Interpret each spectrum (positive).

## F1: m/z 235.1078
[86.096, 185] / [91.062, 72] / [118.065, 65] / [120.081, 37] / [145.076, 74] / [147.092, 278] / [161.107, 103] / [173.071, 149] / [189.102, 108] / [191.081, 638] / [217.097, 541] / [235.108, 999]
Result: Tentatively 4-(2-hydroxyethyl)-6,7-dimethyl-1H-quinoxaline-2,3-dione, Cc1cc2[nH]c(=O)c(=O)n(CCO)c2cc1C (C12H14N2O3, [M+H]+). (p = 0.58). Elutes at 4.2 min.
Peaks:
  m/z 118.065 C8H8N+
  m/z 120.081 C8H10N+
  m/z 145.076 C9H9N2+ loss of C3H6O3
  m/z 147.092 C9H11N2+ loss of C3H4O3
  m/z 161.107 C10H13N2+ loss of C2H2O3
  m/z 173.071 C10H9N2O+ loss of C2H6O2
  m/z 189.102 C11H13N2O+ loss of CH2O2
  m/z 191.081 C10H11N2O2+ loss of C2H4O
  m/z 217.097 C12H13N2O2+ loss of H2O
  m/z 235.108 C12H15N2O3+ precursor
Possible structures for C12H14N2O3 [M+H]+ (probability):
  4-(2-hydroxyethyl)-6,7-dimethyl-1H-quinoxaline-2,3-dione, Cc1cc2[nH]c(=O)c(=O)n(CCO)c2cc1C (0.58)
  not listed (0.42)

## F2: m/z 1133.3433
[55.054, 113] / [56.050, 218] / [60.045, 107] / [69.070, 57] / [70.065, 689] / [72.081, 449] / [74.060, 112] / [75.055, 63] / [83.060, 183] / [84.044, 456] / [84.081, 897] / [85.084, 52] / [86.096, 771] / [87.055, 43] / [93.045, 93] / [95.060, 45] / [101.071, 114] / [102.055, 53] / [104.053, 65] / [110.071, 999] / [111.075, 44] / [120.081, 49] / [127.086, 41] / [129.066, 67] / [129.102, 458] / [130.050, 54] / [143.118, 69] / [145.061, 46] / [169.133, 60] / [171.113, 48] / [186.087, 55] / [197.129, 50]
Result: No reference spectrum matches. No confident formula. Fragments with one fitting formula: 143.118 C7H15N2O+, 130.050 C5H8NO3+, 129.102 C6H13N2O+, 129.066 C5H9N2O2+, 110.071 C5H8N3+, 102.055 C4H8NO2+, 101.071 C4H9N2O+, 93.045 C5H5N2+, 86.096 C5H12N+, 84.081 C5H10N+, 84.044 C4H6NO+, 83.060 C4H7N2+, 75.055 C2H7N2O+, 74.060 C3H8NO+, 72.081 C4H10N+, 70.065 C4H8N+, 69.070 C5H9+, 60.045 C2H6NO+, 56.050 C3H6N+, 55.054 C4H7+. Often a marker: 110.071 (histidine immonium), 86.096 (leucine or isoleucine immonium), 84.081 (lysine or pipecolate immonium); isomers are possible. Elutes at 4.2 min.

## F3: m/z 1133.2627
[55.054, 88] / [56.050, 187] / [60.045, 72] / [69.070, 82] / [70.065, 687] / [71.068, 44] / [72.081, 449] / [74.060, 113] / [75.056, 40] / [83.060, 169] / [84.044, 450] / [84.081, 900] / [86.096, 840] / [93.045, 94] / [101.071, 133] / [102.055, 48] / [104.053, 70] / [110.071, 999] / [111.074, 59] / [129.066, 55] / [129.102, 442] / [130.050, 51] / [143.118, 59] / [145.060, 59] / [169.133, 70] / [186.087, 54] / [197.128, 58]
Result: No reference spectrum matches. No confident formula. Fragments with one fitting formula: 169.133 C9H17N2O+, 145.060 C5H9N2O3+, 143.118 C7H15N2O+, 130.050 C5H8NO3+, 129.102 C6H13N2O+, 129.066 C5H9N2O2+, 110.071 C5H8N3+, 101.071 C4H9N2O+, 93.045 C5H5N2+, 86.096 C5H12N+, 84.081 C5H10N+, 84.044 C4H6NO+, 83.060 C4H7N2+, 74.060 C3H8NO+, 72.081 C4H10N+, 70.065 C4H8N+, 69.070 C5H9+, 60.045 C2H6NO+, 56.050 C3H6N+, 55.054 C4H7+. Often a marker: 110.071 (histidine immonium), 86.096 (leucine or isoleucine immonium), 84.081 (lysine or pipecolate immonium); isomers are possible. Elutes at 4.2 min.

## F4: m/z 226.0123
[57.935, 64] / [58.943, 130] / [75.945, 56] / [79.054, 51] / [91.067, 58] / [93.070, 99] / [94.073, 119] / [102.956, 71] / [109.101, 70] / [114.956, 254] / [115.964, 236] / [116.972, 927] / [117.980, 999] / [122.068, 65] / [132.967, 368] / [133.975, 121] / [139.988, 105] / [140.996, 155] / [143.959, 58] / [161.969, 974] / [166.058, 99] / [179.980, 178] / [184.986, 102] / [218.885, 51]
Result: Likely inorganic or metal-containing ion. (p = 0.80). Elutes at 4.2 min.

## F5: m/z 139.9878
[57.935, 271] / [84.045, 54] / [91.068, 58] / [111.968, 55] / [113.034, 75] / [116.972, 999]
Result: Likely inorganic or metal-containing ion. (p = 0.80). Elutes at 4.4 min.

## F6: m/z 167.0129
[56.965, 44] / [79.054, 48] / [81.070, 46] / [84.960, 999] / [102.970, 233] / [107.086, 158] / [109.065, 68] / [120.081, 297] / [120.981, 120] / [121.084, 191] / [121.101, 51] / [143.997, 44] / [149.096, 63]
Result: Likely inorganic or metal-containing ion. (p = 0.80). Elutes at 4.3 min.

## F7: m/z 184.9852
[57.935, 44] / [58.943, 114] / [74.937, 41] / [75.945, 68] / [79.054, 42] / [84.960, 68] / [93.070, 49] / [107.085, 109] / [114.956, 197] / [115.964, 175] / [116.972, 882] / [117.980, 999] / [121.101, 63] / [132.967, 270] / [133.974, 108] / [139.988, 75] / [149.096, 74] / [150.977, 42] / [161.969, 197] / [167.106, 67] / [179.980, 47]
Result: Likely inorganic or metal-containing ion. (p = 0.80). Elutes at 4.4 min.

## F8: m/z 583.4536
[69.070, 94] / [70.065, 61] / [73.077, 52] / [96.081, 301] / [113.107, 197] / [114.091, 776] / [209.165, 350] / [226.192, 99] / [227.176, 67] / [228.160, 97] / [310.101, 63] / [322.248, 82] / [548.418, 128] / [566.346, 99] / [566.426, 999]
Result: Tentatively O=C1CCCCCNC(=O)CCCCCNC(=O)CCCCCNC(=O)CCCCCNC(=O)CCCCCN1 (C30H55N5O5, [M+NH4]+). (p = 0.67). Elutes at 4.4 min.
Peaks:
  m/z 69.070 C5H9+
  m/z 70.065 C4H8N+
  m/z 73.077 C3H9N2+
  m/z 96.081 C6H10N+
  m/z 113.107 C6H13N2+
  m/z 114.091 C6H12NO+
  m/z 209.165 C12H21N2O+
  m/z 226.192 C12H24N3O+
  m/z 228.160 C12H22NO3+
  m/z 322.248 C18H32N3O2+
  m/z 548.418 C30H54N5O4+ loss of H2O + NH3
  m/z 566.426 C30H56N5O5+ loss of NH3
Possible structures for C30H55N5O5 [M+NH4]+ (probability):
  O=C1CCCCCNC(=O)CCCCCNC(=O)CCCCCNC(=O)CCCCCNC(=O)CCCCCN1 (0.67)
  not listed (0.33)

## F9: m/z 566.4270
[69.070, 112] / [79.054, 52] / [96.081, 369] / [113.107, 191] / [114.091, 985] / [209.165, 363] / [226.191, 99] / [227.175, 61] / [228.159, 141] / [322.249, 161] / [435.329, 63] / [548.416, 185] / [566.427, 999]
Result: Tentatively O=C1CCCCCNC(=O)CCCCCNC(=O)CCCCCNC(=O)CCCCCNC(=O)CCCCCN1 (C30H55N5O5, [M+H]+). (p = 0.57). Elutes at 4.4 min.
Peaks:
  m/z 69.070 C5H9+
  m/z 79.054 C6H7+
  m/z 96.081 C6H10N+
  m/z 113.107 C6H13N2+
  m/z 114.091 C6H12NO+
  m/z 209.165 C12H21N2O+
  m/z 226.191 C12H24N3O+
  m/z 227.175 C12H23N2O2+
  m/z 228.159 C12H22NO3+
  m/z 322.249 C18H32N3O2+
  m/z 548.416 C30H54N5O4+ loss of H2O
  m/z 566.427 C30H56N5O5+ precursor
Possible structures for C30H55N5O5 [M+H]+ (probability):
  O=C1CCCCCNC(=O)CCCCCNC(=O)CCCCCNC(=O)CCCCCNC(=O)CCCCCN1 (0.57)
  not listed (0.43)

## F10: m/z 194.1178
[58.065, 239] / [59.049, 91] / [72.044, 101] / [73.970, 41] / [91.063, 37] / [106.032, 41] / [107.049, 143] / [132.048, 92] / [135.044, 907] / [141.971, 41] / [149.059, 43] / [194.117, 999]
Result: Tentatively (4-carboxyphenyl)methyl-trimethylazanium, C[N+](C)(C)Cc1ccc(C(=O)O)cc1 (C11H16NO2, [M]+). (p = 0.55). Elutes at 4.3 min.
Peaks:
  m/z 58.065 C3H8N+
  m/z 59.049 C3H7O+
  m/z 72.044 C3H6NO+
  m/z 107.049 C7H7O+ loss of C4H9NO
  m/z 135.044 C8H7O2+ loss of C3H9N
  m/z 149.059 C9H9O2+ loss of C2H7N
  m/z 194.117 C11H16NO2+ precursor
Possible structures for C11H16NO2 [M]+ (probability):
  (4-carboxyphenyl)methyl-trimethylazanium, C[N+](C)(C)Cc1ccc(C(=O)O)cc1 (0.55)
  (3-carboxyphenyl)methyl-trimethylazanium, C[N+](C)(C)Cc1cccc(C(=O)O)c1 (0.06)
  not listed (0.39)

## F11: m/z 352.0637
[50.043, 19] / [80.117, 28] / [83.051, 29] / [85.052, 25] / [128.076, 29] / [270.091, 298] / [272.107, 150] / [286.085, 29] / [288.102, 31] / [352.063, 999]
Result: Tentative composition C19H14NO4S+. (p = 0.77). Elutes at 4.3 min.
Peaks:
  m/z 270.091 C19H12NO+ loss of H2O3S
  m/z 272.107 C19H14NO+ loss of SO3
  m/z 286.085 C19H12NO2+ loss of H2O2S
  m/z 288.102 C19H14NO2+ loss of O2S
  m/z 352.063 C19H14NO4S+ precursor

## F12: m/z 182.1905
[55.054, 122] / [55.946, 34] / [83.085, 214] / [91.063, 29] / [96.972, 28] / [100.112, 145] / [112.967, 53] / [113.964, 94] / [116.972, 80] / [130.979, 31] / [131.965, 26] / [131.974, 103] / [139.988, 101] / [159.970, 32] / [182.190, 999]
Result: Composition C12H24N+; not identified further. Elutes at 4.3 min.

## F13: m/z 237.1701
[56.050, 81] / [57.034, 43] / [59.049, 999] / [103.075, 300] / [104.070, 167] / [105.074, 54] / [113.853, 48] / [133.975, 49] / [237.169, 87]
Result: Likely formula C11H24O5 ([M+H]+, ion C11H25O5+). A better scan would help confirm this. (p = 0.88). Elutes at 4.2 min.
Peaks:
  m/z 57.034 C3H5O+
  m/z 59.049 C3H7O+
  m/z 103.075 C5H11O2+
  m/z 237.169 C11H25O5+ precursor

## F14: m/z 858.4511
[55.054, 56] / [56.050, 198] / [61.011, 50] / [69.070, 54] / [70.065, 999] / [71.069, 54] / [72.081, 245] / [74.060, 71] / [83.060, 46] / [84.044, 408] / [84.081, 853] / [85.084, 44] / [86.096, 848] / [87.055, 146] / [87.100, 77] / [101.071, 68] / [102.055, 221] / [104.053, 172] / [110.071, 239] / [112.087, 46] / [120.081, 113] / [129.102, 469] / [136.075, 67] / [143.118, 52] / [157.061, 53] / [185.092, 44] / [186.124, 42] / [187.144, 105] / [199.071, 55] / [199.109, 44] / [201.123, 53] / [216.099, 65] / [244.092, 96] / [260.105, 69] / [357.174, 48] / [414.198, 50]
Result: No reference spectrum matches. No confident formula. Fragments with one fitting formula: 157.061 C6H9N2O3+, 143.118 C7H15N2O+, 136.075 C8H10NO+, 129.102 C6H13N2O+, 120.081 C8H10N+, 110.071 C5H8N3+, 102.055 C4H8NO2+, 101.071 C4H9N2O+, 87.055 C3H7N2O+, 86.096 C5H12N+, 84.081 C5H10N+, 84.044 C4H6NO+, 74.060 C3H8NO+, 72.081 C4H10N+, 70.065 C4H8N+, 69.070 C5H9+, 56.050 C3H6N+, 55.054 C4H7+. Often a marker: 110.071 (histidine immonium), 86.096 (leucine or isoleucine immonium), 84.081 (lysine or pipecolate immonium); isomers are possible. Elutes at 4.4 min.

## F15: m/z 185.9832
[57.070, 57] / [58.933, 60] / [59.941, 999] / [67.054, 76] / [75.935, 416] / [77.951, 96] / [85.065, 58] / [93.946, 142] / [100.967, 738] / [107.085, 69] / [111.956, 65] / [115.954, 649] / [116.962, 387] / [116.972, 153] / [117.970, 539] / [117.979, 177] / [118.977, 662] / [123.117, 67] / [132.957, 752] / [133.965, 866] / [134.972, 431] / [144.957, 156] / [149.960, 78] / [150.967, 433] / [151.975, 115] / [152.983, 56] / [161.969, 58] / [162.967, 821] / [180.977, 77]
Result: Likely inorganic or metal-containing ion. (p = 0.80). Elutes at 4.4 min.

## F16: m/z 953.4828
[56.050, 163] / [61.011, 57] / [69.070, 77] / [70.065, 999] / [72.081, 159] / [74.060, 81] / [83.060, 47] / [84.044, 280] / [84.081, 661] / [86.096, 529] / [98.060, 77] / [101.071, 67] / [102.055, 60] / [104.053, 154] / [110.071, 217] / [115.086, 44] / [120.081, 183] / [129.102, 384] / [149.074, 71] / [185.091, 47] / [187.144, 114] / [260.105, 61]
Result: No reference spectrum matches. No confident formula. Fragments with one fitting formula: 129.102 C6H13N2O+, 120.081 C8H10N+, 110.071 C5H8N3+, 102.055 C4H8NO2+, 101.071 C4H9N2O+, 98.060 C5H8NO+, 86.096 C5H12N+, 84.081 C5H10N+, 84.044 C4H6NO+, 74.060 C3H8NO+, 72.081 C4H10N+, 70.065 C4H8N+, 69.070 C5H9+, 56.050 C3H6N+. Often a marker: 120.081 (phenylalanine immonium), 110.071 (histidine immonium), 86.096 (leucine or isoleucine immonium); isomers are possible. Elutes at 4.4 min.

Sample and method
Sample origin: Mus musculus
Instrument: Q Exactive
Material: feces
Genotype: wild type
Extract: 70% methanol
Dataset: BAAT knockout mouse metabolome
Keywords: Mouse, bile acid, BAAT
MassIVE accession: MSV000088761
